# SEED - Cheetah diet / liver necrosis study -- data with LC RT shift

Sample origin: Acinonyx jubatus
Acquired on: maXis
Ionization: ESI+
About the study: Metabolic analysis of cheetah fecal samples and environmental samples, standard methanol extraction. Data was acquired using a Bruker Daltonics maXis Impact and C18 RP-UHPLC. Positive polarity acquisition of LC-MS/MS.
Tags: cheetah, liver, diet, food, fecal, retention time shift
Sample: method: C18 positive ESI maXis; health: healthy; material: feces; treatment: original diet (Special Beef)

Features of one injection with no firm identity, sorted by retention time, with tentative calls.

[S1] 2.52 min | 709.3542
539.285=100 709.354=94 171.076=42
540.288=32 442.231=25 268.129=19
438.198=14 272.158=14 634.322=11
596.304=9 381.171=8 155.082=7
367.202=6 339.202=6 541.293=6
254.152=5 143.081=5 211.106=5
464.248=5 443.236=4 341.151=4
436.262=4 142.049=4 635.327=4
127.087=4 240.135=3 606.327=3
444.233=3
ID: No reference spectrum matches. No confident formula. Mass differences fit C2H5NO2 to 634.322. Fragments with one fitting formula: 143.081 C6H11N2O2+.

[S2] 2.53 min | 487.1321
160.042=100[C6H10NO2S+] 349.086=33[C13H21N2O5S2+] 162.055=16[C9H8NO2+]
114.037=14[C5H8NS+] 293.058=13 161.045=9
294.043=9[C13H12NO5S+] 229.156=8 136.075=7[C8H10NO+]
191.081=7[C10H11N2O2+] 217.062=7 332.062=7[C13H18NO5S2+]
132.011=6[C4H6NO2S+] 283.076=6 255.042=6
275.063=5 160.004=5 122.026=5[C3H8NO2S+]
350.088=5 177.035=5 190.048=5
311.069=5[C13H15N2O5S+] 145.059=5 116.070=4[C5H10NO2+]
321.091=4[C12H21N2O4S2+] 134.060=4[C8H8NO+] 129.100=4
171.022=4
ID: Best ion formula, uncertain: C19H27N4O7S2+.

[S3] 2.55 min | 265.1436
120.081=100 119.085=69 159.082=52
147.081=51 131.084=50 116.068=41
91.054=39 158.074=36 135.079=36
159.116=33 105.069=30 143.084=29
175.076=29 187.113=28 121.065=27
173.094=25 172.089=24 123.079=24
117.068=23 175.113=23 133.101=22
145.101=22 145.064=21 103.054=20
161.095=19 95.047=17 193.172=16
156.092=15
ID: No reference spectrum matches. No confident formula. Mass differences fit C5H8O4 to 133.101, C6H10O4 to 119.085. Fragments with one fitting formula: 159.116 C12H15+, 145.101 C11H13+, 143.084 C11H11+, 133.101 C10H13+, 121.065 C8H9O+, 120.081 C8H10N+, 119.085 C9H11+, 105.069 C8H9+, 103.054 C8H7+, 91.054 C7H7+. Commonly read as 120.081 (phenylalanine immonium), 91.054 (benzyl or tropylium), though other structures fit.

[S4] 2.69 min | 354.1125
160.042=100[C6H10NO2S+] 122.060=80[C7H8NO+] 114.037=32[C5H8NS+]
150.054=17[C8H8NO2+] 309.091=7[C14H17N2O4S+] 120.081=7[C8H10N+]
143.117=7[C7H15N2O+] 161.042=6[C10H9S+] 123.061=6
241.156=5 136.075=5[C8H10NO+] 86.096=4[C5H12N+]
151.059=4 82.064=4[C5H8N+] 115.039=4
148.114=4 263.082=4 128.072=4
170.056=3 110.071=3 70.066=3
207.117=3
ID: Best ion formula, uncertain: C15H20N3O5S+.

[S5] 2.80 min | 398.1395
160.042=100[C6H10NO2S+] 349.088=62 217.060=52[C11H9N2O3+]
107.048=33[C7H7O+] 159.113=31[C7H15N2O2+] 249.086=29[C12H13N2O4+]
162.053=27 114.037=25[C5H8NS+] 301.119=25[C13H21N2O4S+]
127.050=22[C5H7N2O2+] 255.044=21 243.040=20
187.054=19 194.078=19 189.063=19
247.073=18[C9H15N2O4S+] 116.070=16[C5H10NO2+] 134.057=15
221.094=15 303.079=14[C15H15N2O3S+] 190.049=13[C10H8NO3+]
350.088=12 177.054=11[C10H9O3+] 209.039=11
331.075=11[C16H15N2O4S+] 241.098=10 86.093=10
155.046=10[C6H7N2O3+]
ID: Best ion formula, uncertain: C17H24N3O6S+.
Structure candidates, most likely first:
- COC(=O)C(NC(=O)C(N)c1ccc(O)cc1)C1NC(C(=O)O)C(C)(C)S1 as [M+H]+, p=0.30
- COC1(NC(=O)Cc2ccccc2O)C(=O)N2C(C(=O)O)C(C)(C)SC21 as [M+NH4]+, p=0.07
- COC1(NC(=O)Cc2cccc(O)c2)C(=O)N2C(C(=O)O)C(C)(C)SC21 as [M+NH4]+, p=0.03
- COC1(NC(=O)COc2ccccc2)C(=O)N2C(C(=O)O)C(C)(C)SC21 as [M+NH4]+, p=0.03
- something else, p=0.57

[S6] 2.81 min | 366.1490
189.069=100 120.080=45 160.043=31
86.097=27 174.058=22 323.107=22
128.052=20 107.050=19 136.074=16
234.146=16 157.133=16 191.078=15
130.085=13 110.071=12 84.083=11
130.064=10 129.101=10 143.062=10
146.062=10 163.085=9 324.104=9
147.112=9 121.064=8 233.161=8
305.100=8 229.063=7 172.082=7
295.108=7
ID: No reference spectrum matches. No confident formula. Fragments with one fitting formula: 157.133 C8H17N2O+, 147.112 C6H15N2O2+, 121.064 C8H9O+, 120.080 C8H10N+, 110.071 C5H8N3+. Commonly read as 120.080 (phenylalanine immonium), though other structures fit.

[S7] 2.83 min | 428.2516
150.078=100[C6H8N5+] 129.102=83[C6H13N2O+] 157.097=56[C7H13N2O2+]
214.120=53[C12H14N4+•] 213.124=38 116.070=34[C5H10NO2+]
126.021=18 72.080=18[C4H10N+] 285.192=14[C13H25N4O3+]
70.065=12[C4H8N+] 267.182=8 183.148=7[C10H19N2O+]
215.121=7 151.076=5 211.145=5
160.041=5 120.081=4[C8H10N+] 158.100=4
130.105=4 147.116=4[C11H15+] 295.117=4
290.141=4 86.096=4 173.093=4
295.169=3 168.116=3 136.076=3
ID: Tentatively CC(C)C(NC(=O)CN)C(=O)NCC(=O)NC(C(=O)N1CCCC1C(=O)O)C(C)C or a related isomer (C19H33N5O6, [M+H]+). Likely class: Polypeptides.
Structure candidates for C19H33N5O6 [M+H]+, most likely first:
- CC(C)C(NC(=O)CN)C(=O)NCC(=O)NC(C(=O)N1CCCC1C(=O)O)C(C)C, p=0.59
- something else, p=0.41

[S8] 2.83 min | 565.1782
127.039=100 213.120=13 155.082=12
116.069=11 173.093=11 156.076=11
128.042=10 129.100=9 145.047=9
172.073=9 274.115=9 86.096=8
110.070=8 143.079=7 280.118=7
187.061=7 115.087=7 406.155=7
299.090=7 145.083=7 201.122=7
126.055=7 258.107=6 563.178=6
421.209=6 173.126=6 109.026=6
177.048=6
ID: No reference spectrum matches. No confident formula. Fragments with one fitting formula: 156.076 C6H10N3O2+, 127.039 C6H7O3+, 115.087 C5H11N2O+, 110.070 C5H8N3+, 86.096 C5H12N+.

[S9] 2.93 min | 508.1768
346.125=100 182.063=52[C9H12NOS+] 165.066=46[C8H9N2O2+]
508.179=29[precursor] 347.125=22[C14H23N2O6S+] 150.093=16[C6H16NOS+]
151.099=15[C9H13NO+•] 313.140=14[C17H19N3O3+•] 120.080=14[C8H10N+]
136.076=8[C8H10NO+] 122.059=7[C7H8NO+] 217.064=7
348.125=7 189.069=7 250.110=7[C10H20NO4S+]
128.071=6[C6H10NO2+] 70.065=5[C4H8N+] 213.125=4
72.080=4[C4H10N+] 160.043=4[C6H10NO2S+] 213.093=4[C11H17O2S+]
314.144=4 168.104=4 127.084=4
166.070=4 349.080=4 86.095=4
184.057=4
ID: Best ion formula, uncertain: C23H30N3O8S+.
Structure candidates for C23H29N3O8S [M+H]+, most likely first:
- COc1cc2[nH]c(SCc3ncc(C)c(OC)c3C)nc2cc1OC1OC(CO)C(O)C(O)C1O (in silico), p=0.11
- something else, p=0.89

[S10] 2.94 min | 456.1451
160.042=100[C6H10NO2S+] 349.085=78[C16H17N2O5S+] 217.061=72[C11H9N2O3+]
187.054=40 162.054=30[C9H8NO2+] 252.086=26[C12H14NO5+]
185.056=24 189.066=23[C10H9N2O2+] 255.044=21
134.060=21[C8H8NO+] 235.070=20[C11H11N2O4+] 114.036=20[C5H8NS+]
146.045=20[C5H8NO4+] 307.093=20[C14H15N2O6+] 321.091=18[C18H15N3OS+•]
305.082=17[C14H15N3O3S+•] 439.114=17[C19H23N2O8S+] 331.076=16
279.097=16[C13H15N2O5+] 350.088=15 243.045=14[C12H9N3OS+•]
359.123=14[C18H19N2O6+] 275.085=13[C14H15N2O2S+] 208.027=12[C6H10NO5S+]
122.059=11[C7H8NO+] 161.070=11[C9H9N2O+] 200.036=10
161.045=10
ID: Best ion formula, uncertain: C19H26N3O8S+.

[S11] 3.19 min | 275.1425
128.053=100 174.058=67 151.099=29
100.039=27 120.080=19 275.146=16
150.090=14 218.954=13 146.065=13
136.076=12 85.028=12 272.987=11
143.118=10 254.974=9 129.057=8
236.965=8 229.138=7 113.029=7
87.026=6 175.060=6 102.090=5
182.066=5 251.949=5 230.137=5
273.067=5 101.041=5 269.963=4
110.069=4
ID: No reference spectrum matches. Tentative formulas, best first: C12H23N2O3S+ (66% of fragment height). If right, neutral C12H22N2O3S, [M+H]+. If C12H23N2O3S+: fragments: 174.058 C7H12NO2S+, 150.090 C9H12NO+, 143.118 C7H15N2O+, 128.053 C6H10NS+, 120.080 C8H10N+, 100.039 C4H6NO2+, 87.026 C4H7S+, 85.028 C4H5O2+.

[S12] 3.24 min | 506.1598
330.127=100[C17H20N3O2S+] 182.063=55[C9H12NOS+] 149.070=20[C8H9N2O+]
331.130=20 346.122=19[C17H20N3O3S+] 150.091=17[C9H12NO+]
297.147=10 151.099=10 120.079=8[C8H10N+]
168.101=7[C9H14NO2+] 506.153=6[precursor] 173.092=6[C7H13N2O3+]
126.021=4[C2H8NO3S+] 332.126=4 183.066=4
298.154=4 215.139=4 116.068=3
72.082=3 187.146=3 136.075=3
184.061=3 296.138=3 129.103=3
ID: Likely formula C23H27N3O8S ([M+H]+, ion C23H28N3O8S+). Likely class: Benzimidazoles.

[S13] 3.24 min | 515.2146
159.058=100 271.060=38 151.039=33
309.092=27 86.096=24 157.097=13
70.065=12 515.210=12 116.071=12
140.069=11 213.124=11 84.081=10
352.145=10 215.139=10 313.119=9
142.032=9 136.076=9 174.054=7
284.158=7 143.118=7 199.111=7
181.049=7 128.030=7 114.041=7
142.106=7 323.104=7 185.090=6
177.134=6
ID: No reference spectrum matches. No confident formula. Fragments with one fitting formula: 143.118 C7H15N2O+, 136.076 C8H10NO+, 86.096 C5H12N+, 84.081 C5H10N+, 70.065 C4H8N+. Commonly read as 86.096 (leucine or isoleucine immonium), though other structures fit.

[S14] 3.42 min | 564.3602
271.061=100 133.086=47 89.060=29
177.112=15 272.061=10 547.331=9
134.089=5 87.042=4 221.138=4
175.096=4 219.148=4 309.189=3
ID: The ion is C24H54NO13+.

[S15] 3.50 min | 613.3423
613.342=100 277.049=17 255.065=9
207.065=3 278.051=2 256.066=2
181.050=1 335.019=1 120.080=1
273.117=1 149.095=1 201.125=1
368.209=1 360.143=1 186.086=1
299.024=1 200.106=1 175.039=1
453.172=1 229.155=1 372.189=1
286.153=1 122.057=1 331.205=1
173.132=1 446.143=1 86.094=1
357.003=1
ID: Best ion formula, uncertain: C26H54NaO14+. This ion alone may not settle the call.
